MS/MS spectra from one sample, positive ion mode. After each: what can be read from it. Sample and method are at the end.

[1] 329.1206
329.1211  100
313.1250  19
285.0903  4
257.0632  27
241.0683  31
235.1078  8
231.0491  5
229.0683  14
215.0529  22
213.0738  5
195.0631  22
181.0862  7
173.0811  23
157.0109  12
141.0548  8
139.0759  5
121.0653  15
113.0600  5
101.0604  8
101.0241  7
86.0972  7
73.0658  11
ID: Fragments with one fitting formula: 101.0604 C5H9O2+, 101.0241 C4H5O3+, 86.0972 C5H12N+, 73.0658 C4H9O+. Possible markers: 86.0972 (leucine or isoleucine immonium). No formula scored well. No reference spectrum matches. tR 3.1 min.

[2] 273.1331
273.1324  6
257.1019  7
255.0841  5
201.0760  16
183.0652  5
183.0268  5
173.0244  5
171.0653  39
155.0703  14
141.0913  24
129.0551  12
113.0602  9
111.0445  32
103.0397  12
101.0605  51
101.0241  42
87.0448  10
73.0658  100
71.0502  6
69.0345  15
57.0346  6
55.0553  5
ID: Neutral losses: C5H8O4 to 141.0913. Ranked ion formulas (unconfirmed): C13H21O6+ (score 0.84, explains 95%). The first would be C13H20O6 as [M+H]+. Assuming C13H21O6+: peaks explained: 257.1019 C12H17O6+, 201.0760 C9H13O5+, 183.0652 C9H11O4+, 171.0653 C8H11O4+, 155.0703 C8H11O3+, 141.0913 C8H13O2+, 129.0551 C6H9O3+, 113.0602 C6H9O2+, 111.0445 C6H7O2+, 103.0397 C4H7O3+, 101.0605 C5H9O2+, 101.0241 C4H5O3+, 87.0448 C4H7O2+, 73.0658 C4H9O+, 71.0502 C4H7O+, 69.0345 C4H5O+, 57.0346 C3H5O+, 55.0553 C4H7+. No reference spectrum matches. tR 3.1 min.

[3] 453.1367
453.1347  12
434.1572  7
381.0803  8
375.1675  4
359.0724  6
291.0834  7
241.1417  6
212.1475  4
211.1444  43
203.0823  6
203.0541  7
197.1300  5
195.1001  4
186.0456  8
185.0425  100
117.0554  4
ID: Ion C19H26NaO11+, likely [M+Na]+ of C19H26O11; structure open. (p = 0.83). tR 3.1 min.
Peak formulas, by exact mass: 453.1347: C19H26NaO11+ (precursor); 381.0803: C15H18NaO10+ loss of C4H8O; 291.0834: C13H16NaO6+ loss of C6H10O5; 241.1417: C11H22NaO4+; 203.0541: C6H12NaO6+; 195.1001: C9H16NaO3+; 185.0425: C6H10NaO5+; 117.0554: C5H9O3+

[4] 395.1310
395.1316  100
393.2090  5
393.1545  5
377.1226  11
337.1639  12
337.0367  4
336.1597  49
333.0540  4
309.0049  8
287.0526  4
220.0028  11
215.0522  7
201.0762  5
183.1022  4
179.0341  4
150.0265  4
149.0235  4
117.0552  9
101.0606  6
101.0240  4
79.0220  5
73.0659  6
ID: Ion formula probably C17H24NaO9+. tR 3.1 min.

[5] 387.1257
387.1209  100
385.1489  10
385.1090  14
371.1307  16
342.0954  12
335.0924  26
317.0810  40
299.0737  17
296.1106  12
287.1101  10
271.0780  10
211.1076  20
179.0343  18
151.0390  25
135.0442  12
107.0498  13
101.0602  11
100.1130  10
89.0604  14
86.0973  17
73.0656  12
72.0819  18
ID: Fragments with one fitting formula: 107.0498 C7H7O+, 101.0602 C5H9O2+, 100.1130 C6H14N+, 89.0604 C4H9O2+, 86.0973 C5H12N+, 73.0656 C4H9O+, 72.0819 C4H10N+. Possible markers: 89.0604 (polyethylene glycol unit), 86.0973 (leucine or isoleucine immonium). No formula scored well. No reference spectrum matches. tR 3.1 min.

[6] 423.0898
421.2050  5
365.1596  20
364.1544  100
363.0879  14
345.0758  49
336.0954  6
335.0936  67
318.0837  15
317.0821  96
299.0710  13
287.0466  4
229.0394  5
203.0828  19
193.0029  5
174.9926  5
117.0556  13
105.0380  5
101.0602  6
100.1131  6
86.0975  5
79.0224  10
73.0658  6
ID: Fragments with one fitting formula: 117.0556 C5H9O3+, 101.0602 C5H9O2+, 100.1131 C6H14N+, 73.0658 C4H9O+. No formula scored well. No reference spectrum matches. tR 3.1 min.

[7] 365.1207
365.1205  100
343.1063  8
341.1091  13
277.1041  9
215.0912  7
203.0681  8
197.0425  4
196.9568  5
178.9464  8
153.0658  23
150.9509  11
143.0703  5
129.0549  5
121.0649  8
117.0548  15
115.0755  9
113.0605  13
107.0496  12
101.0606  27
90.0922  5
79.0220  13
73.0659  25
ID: Ion C16H22NaO8+, likely [M+Na]+ of C16H22O8; structure open. (p = 0.76). tR 3.1 min.
Peak formulas, by exact mass: 365.1205: C16H22NaO8+ (precursor); 277.1041: C13H18NaO5+ loss of C3H4O3; 215.0912: C10H15O5+ loss of C6H7NaO3; 203.0681: C10H12NaO3+ loss of C6H10O5; 197.0425: C7H10NaO5+ loss of C9H12O3; 143.0703: C7H11O3+; 129.0549: C6H9O3+; 121.0649: C8H9O+; 117.0548: C5H9O3+; 115.0755: C6H11O2+; 113.0605: C6H9O2+; 107.0496: C7H7O+; 101.0606: C5H9O2+; 73.0659: C4H9O+

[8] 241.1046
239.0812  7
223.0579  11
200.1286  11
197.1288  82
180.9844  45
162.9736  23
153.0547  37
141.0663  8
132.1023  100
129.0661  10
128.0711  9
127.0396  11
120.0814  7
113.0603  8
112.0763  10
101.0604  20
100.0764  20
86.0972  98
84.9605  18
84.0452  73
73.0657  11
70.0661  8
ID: Fragments with one fitting formula: 113.0603 C6H9O2+, 112.0763 C6H10NO+, 101.0604 C5H9O2+, 73.0657 C4H9O+. No formula scored well. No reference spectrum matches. tR 3.1 min.

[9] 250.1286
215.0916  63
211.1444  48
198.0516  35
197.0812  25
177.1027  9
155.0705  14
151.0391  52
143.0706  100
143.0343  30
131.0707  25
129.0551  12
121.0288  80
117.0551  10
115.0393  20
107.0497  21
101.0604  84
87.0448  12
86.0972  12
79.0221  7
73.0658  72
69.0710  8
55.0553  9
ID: Ion formula probably C10H20NO6+. This scan alone may not settle the call. (p = 0.70). tR 3.2 min.
Peak formulas, by exact mass: 215.0916: C10H15O5+ loss of H2O + NH3; 197.0812: C10H13O4+ loss of 2 H2O + NH3; 155.0705: C8H11O3+ loss of C2H9NO3; 151.0391: C8H7O3+ loss of C2H13NO3; 143.0706: C7H11O3+ loss of C3H9NO3; 131.0707: C6H11O3+ loss of C4H9NO3; 129.0551: C6H9O3+ loss of C4H11NO3; 121.0288: C7H5O2+ loss of C3H15NO4; 117.0551: C5H9O3+ loss of C5H11NO3; 115.0393: C5H7O3+ loss of C5H13NO3; 107.0497: C7H7O+ loss of C3H13NO5; 101.0604: C5H9O2+ loss of C5H11NO4; 87.0448: C4H7O2+ loss of C6H13NO4; 73.0658: C4H9O+ loss of C6H11NO5; 69.0710: C5H9+ loss of C5H11NO6; 55.0553: C4H7+ loss of C6H13NO6

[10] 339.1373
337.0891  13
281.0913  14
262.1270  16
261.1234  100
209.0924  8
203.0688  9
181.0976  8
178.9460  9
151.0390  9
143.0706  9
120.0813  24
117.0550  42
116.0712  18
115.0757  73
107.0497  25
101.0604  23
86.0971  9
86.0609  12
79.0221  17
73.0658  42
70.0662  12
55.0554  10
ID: Fragments with one fitting formula: 120.0813 C8H10N+, 117.0550 C5H9O3+, 116.0712 C5H10NO2+, 107.0497 C7H7O+, 101.0604 C5H9O2+, 86.0971 C5H12N+, 86.0609 C4H8NO+, 73.0658 C4H9O+, 70.0662 C4H8N+, 55.0554 C4H7+. Possible markers: 120.0813 (phenylalanine immonium). Ranked ion formulas (unconfirmed): C16H23N2O4S+ (score 0.33, explains 85%). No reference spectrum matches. tR 3.2 min.

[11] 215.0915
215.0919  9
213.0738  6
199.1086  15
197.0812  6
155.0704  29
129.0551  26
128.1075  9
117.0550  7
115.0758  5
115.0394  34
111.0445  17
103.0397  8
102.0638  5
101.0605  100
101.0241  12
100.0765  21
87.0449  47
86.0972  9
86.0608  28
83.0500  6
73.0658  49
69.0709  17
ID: Ion formula probably C10H15O5+. This scan alone may not settle the call. (p = 0.86). tR 3.2 min.
Peak formulas, by exact mass: 215.0919: C10H15O5+ (precursor); 197.0812: C10H13O4+ loss of H2O; 155.0704: C8H11O3+ loss of C2H4O2; 129.0551: C6H9O3+ loss of C4H6O2; 117.0550: C5H9O3+ loss of C5H6O2; 115.0758: C6H11O2+ loss of C4H4O3; 115.0394: C5H7O3+ loss of C5H8O2; 111.0445: C6H7O2+ loss of C4H8O3; 103.0397: C4H7O3+ loss of C6H8O2; 101.0605: C5H9O2+ loss of C5H6O3; 101.0241: C4H5O3+ loss of C6H10O2; 87.0449: C4H7O2+ loss of C6H8O3; 83.0500: C5H7O+ loss of C5H8O4; 73.0658: C4H9O+ loss of C6H6O4; 69.0709: C5H9+ loss of C5H6O5

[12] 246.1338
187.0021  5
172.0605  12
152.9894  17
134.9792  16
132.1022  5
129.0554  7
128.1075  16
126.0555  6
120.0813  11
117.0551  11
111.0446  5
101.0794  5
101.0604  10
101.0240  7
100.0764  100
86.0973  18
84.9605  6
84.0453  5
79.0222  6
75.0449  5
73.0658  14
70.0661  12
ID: Ion C11H20NO5+, likely [M+H]+ of C11H19NO5; structure open. (p = 0.83). tR 3.2 min.
Peak formulas, by exact mass: 172.0605: C7H10NO4+ loss of C4H10O; 132.1022: C6H14NO2+ loss of C5H6O3; 129.0554: C6H9O3+ loss of C5H11NO2; 128.1075: C7H14NO+ loss of C4H6O4; 126.0555: C6H8NO2+ loss of C5H12O3; 120.0813: C8H10N+ loss of C3H10O5; 117.0551: C5H9O3+ loss of C6H11NO2; 111.0446: C6H7O2+ loss of C5H13NO3; 101.0604: C5H9O2+ loss of C6H11NO3; 101.0240: C4H5O3+ loss of C7H15NO2; 100.0764: C5H10NO+ loss of C6H10O4; 86.0973: C5H12N+ loss of C6H8O5; 84.0453: C4H6NO+ loss of C7H14O4; 75.0449: C3H7O2+ loss of C8H13NO3; 73.0658: C4H9O+ loss of C7H11NO4; 70.0661: C4H8N+ loss of C7H12O5

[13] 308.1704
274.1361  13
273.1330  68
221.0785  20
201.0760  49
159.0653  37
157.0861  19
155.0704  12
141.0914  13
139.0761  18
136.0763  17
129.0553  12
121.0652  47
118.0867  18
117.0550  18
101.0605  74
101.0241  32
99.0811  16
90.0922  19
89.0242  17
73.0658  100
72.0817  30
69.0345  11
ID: Ion formula probably C13H26NO7+. (p = 0.65). tR 3.2 min.
Peak formulas, by exact mass: 273.1330: C13H21O6+ loss of H2O + NH3; 159.0653: C7H11O4+ loss of C6H15NO3; 157.0861: C8H13O3+ loss of C5H13NO4; 155.0704: C8H11O3+ loss of C5H15NO4; 141.0914: C8H13O2+ loss of C5H13NO5; 139.0761: C8H11O2+ loss of C5H15NO5; 129.0553: C6H9O3+ loss of C7H17NO4; 121.0652: C8H9O+ loss of C5H17NO6; 117.0550: C5H9O3+ loss of C8H17NO4; 101.0605: C5H9O2+; 101.0241: C4H5O3+; 99.0811: C6H11O+; 89.0242: C3H5O3+; 73.0658: C4H9O+; 69.0345: C4H5O+

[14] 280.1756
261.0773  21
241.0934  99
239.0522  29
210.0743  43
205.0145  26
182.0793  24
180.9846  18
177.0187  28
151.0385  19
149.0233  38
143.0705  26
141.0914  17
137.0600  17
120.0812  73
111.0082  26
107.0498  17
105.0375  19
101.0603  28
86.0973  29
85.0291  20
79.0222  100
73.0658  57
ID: Ion formula probably C12H26NO6+. This scan alone may not settle the call. (p = 0.87). tR 3.2 min.
Peak formulas, by exact mass: 151.0385: C8H7O3+ loss of C4H19NO3; 143.0705: C7H11O3+ loss of C5H15NO3; 141.0914: C8H13O2+ loss of C4H13NO4; 137.0600: C8H9O2+ loss of C4H17NO4; 111.0082: C5H3O3+ loss of C7H23NO3; 107.0498: C7H7O+ loss of C5H19NO5; 101.0603: C5H9O2+ loss of C7H17NO4; 85.0291: C4H5O2+ loss of C8H21NO4; 73.0658: C4H9O+

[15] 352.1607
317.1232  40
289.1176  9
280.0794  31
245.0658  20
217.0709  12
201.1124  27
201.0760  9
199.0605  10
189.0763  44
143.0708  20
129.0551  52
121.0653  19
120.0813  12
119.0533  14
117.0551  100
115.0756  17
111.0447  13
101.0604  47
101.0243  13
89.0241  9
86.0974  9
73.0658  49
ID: Ranked ion formulas (unconfirmed): C14H26NO9+ (score 0.69, explains 88%). Assuming C14H26NO9+: fragments: 317.1232 C14H21O8+, 217.0709 C9H13O6+, 201.1124 C10H17O4+, 201.0760 C9H13O5+, 189.0763 C8H13O5+, 143.0708 C7H11O3+, 129.0551 C6H9O3+, 121.0653 C8H9O+, 117.0551 C5H9O3+, 115.0756 C6H11O2+, 111.0447 C6H7O2+, 101.0604 C5H9O2+, 101.0243 C4H5O3+, 89.0241 C3H5O3+, 73.0658 C4H9O+. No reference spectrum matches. tR 3.2 min.

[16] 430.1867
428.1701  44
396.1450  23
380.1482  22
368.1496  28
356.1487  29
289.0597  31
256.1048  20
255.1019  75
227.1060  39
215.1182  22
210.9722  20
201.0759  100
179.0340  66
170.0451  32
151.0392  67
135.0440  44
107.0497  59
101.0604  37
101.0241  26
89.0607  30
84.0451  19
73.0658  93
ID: Ion formula probably C23H28NO7+. (p = 0.60). tR 3.2 min.
Peak formulas, by exact mass: 396.1450: C22H22NO6+ loss of CH6O; 368.1496: C21H22NO5+ loss of C2H6O2; 356.1487: C20H22NO5+ loss of C3H6O2; 289.0597: C14H11NO6+•; 255.1019: C16H15O3+ loss of C7H13NO4; 201.0759: C9H13O5+; 179.0340: C9H7O4+; 170.0451: C7H8NO4+; 151.0392: C8H7O3+; 135.0440: C8H7O2+; 107.0497: C7H7O+; 101.0604: C5H9O2+; 101.0241: C4H5O3+; 89.0607: C4H9O2+; 84.0451: C4H6NO+; 73.0658: C4H9O+

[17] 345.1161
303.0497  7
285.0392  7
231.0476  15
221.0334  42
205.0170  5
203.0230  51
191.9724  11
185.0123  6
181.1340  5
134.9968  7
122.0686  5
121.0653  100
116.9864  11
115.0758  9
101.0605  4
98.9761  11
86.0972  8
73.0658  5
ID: Reads as metal adduct ion. (p = 0.54). tR 3.2 min.

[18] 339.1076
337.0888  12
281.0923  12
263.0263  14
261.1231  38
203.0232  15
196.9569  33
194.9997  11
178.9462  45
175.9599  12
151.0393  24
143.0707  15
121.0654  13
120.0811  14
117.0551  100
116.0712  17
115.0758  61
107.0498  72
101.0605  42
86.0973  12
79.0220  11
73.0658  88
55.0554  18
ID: Fragments with one fitting formula: 121.0654 C8H9O+, 120.0811 C8H10N+, 117.0551 C5H9O3+, 116.0712 C5H10NO2+, 107.0498 C7H7O+, 101.0605 C5H9O2+, 86.0973 C5H12N+, 73.0658 C4H9O+, 55.0554 C4H7+. No formula scored well. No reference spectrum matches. tR 3.2 min.

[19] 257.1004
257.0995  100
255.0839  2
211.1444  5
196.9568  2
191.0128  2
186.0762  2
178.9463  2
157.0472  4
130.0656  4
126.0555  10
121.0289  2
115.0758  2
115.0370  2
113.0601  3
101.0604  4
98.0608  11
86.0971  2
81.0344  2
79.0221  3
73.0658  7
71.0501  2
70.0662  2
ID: Fragments with one fitting formula: 130.0656 C9H8N+, 101.0604 C5H9O2+, 98.0608 C5H8NO+, 86.0971 C5H12N+, 81.0344 C5H5O+, 73.0658 C4H9O+, 71.0501 C4H7O+, 70.0662 C4H8N+. Possible markers: 130.0656 (indole methylene), 86.0971 (leucine or isoleucine immonium), 70.0662 (proline immonium). No formula scored well. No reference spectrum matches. tR 3.2 min.

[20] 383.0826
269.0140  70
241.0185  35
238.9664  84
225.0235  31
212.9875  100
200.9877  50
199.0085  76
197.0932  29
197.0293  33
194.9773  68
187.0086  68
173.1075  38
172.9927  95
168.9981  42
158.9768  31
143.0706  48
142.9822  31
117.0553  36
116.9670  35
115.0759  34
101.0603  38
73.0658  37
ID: Fragments with one fitting formula: 173.1075 C11H13N2+, 117.0553 C5H9O3+, 101.0603 C5H9O2+, 73.0658 C4H9O+. No formula scored well. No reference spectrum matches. tR 3.2 min.

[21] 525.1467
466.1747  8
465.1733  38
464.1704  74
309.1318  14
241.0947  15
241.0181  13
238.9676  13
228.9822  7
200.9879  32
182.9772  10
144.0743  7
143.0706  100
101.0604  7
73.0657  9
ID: Fragments with one fitting formula: 101.0604 C5H9O2+, 73.0657 C4H9O+. No formula scored well. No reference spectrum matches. tR 3.2 min.

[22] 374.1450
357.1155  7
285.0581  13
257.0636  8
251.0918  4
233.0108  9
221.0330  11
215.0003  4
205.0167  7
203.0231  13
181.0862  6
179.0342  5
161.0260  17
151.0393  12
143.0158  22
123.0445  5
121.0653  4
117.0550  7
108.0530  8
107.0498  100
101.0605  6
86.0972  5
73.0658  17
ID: Fragments with one fitting formula: 117.0550 C5H9O3+, 107.0498 C7H7O+, 101.0605 C5H9O2+, 73.0658 C4H9O+. No formula scored well. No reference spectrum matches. tR 3.2 min.

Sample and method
Source: Fusarium fujikuroi
Instrument: Q Exactive
Run details: treatment: unconditioned medium control; material: culture extract; medium: low-nitrogen ICI medium (6 mM NH4NO3)
Study: Fusarium
